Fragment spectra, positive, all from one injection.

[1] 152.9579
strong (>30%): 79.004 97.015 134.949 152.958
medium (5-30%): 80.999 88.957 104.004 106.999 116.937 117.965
Losses from the precursor: H2O to 134.949, 2 H2O to 116.937. No confident formula. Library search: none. Elutes at 2.0 min.

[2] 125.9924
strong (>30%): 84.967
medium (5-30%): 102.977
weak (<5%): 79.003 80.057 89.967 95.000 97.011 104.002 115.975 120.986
Likely inorganic or metal-containing ion. Elutes at 2.0 min.

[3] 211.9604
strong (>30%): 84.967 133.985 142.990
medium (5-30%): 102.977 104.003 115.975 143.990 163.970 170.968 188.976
Likely inorganic or metal-containing ion. Elutes at 2.0 min.

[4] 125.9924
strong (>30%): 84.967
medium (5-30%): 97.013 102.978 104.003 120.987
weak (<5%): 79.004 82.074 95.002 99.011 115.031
Likely inorganic or metal-containing ion. Elutes at 2.0 min.

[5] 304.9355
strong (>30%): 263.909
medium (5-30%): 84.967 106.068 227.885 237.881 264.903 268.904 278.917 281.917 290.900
Likely inorganic or metal-containing ion. A better scan would help confirm this. Elutes at 2.0 min.

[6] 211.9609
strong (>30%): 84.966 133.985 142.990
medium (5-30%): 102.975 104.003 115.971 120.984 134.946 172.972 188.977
Likely inorganic or metal-containing ion. Elutes at 2.0 min.

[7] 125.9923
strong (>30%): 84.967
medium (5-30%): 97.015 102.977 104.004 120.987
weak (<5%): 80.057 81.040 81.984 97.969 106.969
Likely inorganic or metal-containing ion. Elutes at 2.0 min.

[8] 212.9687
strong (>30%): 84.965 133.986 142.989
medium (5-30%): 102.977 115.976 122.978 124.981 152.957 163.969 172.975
Likely inorganic or metal-containing ion. Elutes at 2.0 min.

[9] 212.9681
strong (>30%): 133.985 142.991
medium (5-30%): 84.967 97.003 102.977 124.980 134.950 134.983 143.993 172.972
Likely inorganic or metal-containing ion. Elutes at 2.1 min.

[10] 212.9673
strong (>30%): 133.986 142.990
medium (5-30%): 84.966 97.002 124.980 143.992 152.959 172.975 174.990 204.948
Likely inorganic or metal-containing ion. Elutes at 2.1 min.

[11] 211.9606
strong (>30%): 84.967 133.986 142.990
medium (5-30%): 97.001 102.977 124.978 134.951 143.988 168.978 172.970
Likely inorganic or metal-containing ion. Elutes at 2.1 min.

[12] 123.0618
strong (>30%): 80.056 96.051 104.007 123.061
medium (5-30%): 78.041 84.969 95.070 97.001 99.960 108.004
Losses from the precursor: HCN to 96.051, HNCO to 80.056, CH3NO to 78.041. No confident formula. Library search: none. Elutes at 2.1 min.

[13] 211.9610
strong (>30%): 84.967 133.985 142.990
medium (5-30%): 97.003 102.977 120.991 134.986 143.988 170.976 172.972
Likely inorganic or metal-containing ion. Elutes at 2.1 min.

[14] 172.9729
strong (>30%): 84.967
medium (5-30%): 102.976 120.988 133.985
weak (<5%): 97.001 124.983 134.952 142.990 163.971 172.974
Likely inorganic or metal-containing ion. Elutes at 2.2 min.

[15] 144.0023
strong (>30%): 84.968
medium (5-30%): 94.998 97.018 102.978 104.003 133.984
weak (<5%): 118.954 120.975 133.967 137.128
Likely inorganic or metal-containing ion. Elutes at 2.2 min.

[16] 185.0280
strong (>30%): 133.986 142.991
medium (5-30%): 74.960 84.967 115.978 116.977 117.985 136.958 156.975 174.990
Likely inorganic or metal-containing ion. A better scan would help confirm this. Elutes at 2.2 min.

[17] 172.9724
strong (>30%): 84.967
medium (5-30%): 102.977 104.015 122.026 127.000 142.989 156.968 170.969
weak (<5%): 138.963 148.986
Likely inorganic or metal-containing ion. Elutes at 2.2 min.

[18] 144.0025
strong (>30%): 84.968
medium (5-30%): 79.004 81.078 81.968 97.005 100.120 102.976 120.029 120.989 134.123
Likely inorganic or metal-containing ion. Elutes at 2.2 min.

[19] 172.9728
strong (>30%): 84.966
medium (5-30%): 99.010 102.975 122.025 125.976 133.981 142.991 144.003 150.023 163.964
Likely inorganic or metal-containing ion. A better scan would help confirm this. Elutes at 2.2 min.

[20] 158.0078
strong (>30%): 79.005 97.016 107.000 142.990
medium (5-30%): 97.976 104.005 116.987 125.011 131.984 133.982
Candidate ion formulas, none certain: C5H4NO5+, score 0.61. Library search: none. Elutes at 2.2 min.

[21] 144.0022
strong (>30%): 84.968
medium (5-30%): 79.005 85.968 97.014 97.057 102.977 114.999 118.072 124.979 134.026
Likely inorganic or metal-containing ion. A better scan would help confirm this. Elutes at 2.2 min.

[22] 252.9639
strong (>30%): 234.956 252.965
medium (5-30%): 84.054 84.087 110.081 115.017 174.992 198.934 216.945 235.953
Likely inorganic or metal-containing ion. A better scan would help confirm this. Elutes at 2.2 min.

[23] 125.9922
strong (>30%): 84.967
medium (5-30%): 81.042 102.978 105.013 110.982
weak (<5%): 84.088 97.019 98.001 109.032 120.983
Likely inorganic or metal-containing ion. Elutes at 2.2 min.

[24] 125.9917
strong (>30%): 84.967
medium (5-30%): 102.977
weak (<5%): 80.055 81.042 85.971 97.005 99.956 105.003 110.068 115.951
Likely inorganic or metal-containing ion. Elutes at 2.2 min.

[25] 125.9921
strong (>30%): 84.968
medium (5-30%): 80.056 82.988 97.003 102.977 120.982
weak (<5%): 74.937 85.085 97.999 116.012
Likely inorganic or metal-containing ion. Elutes at 2.3 min.

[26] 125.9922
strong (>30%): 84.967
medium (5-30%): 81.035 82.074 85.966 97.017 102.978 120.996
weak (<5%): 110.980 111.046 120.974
Likely inorganic or metal-containing ion. Elutes at 2.3 min.

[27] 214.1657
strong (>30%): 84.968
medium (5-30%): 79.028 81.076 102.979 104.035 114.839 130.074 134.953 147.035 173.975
No confident formula. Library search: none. Elutes at 2.4 min.

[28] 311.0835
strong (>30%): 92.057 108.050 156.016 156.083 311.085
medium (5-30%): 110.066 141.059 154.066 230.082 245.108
Tentative composition C12H15N4O4S+. A better scan would help confirm this. Elutes at 2.5 min.

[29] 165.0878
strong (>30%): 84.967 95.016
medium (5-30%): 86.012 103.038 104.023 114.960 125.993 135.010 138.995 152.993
No confident formula. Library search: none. Elutes at 2.6 min.

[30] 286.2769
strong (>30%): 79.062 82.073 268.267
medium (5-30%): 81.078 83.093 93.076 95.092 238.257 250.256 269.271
Losses from the precursor: H2O to 268.267, 2 H2O to 250.256. No confident formula. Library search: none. Elutes at 2.7 min.

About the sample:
Instrument: impact
Study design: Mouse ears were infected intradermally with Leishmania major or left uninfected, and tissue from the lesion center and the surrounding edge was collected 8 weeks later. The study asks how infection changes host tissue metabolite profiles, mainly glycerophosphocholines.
Method: organic extract, LC-MS positive
Run type: pooled QC
Data set: Leishmania major ear infection Apr 2017
